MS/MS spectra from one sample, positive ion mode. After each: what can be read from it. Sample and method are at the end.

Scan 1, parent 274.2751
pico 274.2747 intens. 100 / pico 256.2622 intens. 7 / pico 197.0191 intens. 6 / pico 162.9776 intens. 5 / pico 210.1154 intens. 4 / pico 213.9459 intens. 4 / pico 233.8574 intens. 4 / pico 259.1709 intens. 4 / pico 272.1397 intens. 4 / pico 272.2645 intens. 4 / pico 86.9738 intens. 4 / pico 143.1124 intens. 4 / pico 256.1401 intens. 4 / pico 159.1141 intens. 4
Best ion formula, uncertain: C16H36NO2+. tR 191 s.

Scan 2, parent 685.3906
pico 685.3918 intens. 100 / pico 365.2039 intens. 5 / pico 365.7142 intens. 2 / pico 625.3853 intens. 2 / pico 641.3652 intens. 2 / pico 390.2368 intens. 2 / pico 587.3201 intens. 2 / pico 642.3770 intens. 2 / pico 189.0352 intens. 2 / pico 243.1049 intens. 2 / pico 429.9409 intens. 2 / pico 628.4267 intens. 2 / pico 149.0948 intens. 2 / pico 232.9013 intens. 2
Best ion formula, uncertain: C34H62KO11+. This ion alone may not settle the call. tR 325 s.

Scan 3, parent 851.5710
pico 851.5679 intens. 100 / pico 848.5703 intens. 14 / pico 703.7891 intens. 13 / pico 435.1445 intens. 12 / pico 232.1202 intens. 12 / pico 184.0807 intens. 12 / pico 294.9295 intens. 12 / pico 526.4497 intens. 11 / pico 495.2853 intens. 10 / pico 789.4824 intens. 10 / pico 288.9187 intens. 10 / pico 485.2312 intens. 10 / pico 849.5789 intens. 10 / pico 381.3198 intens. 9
Best ion formula, uncertain: C50H76N4NaO6+. This ion alone may not settle the call. tR 377 s.

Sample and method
Species: Cyanobacteria
MS platform: maXis
Study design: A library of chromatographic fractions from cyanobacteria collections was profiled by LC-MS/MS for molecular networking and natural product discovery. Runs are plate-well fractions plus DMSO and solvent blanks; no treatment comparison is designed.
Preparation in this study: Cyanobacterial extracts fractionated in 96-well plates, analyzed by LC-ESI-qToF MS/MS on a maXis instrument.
Method: LC-ESI-qToF MS/MS, maXis
Title: Cyanobacteria
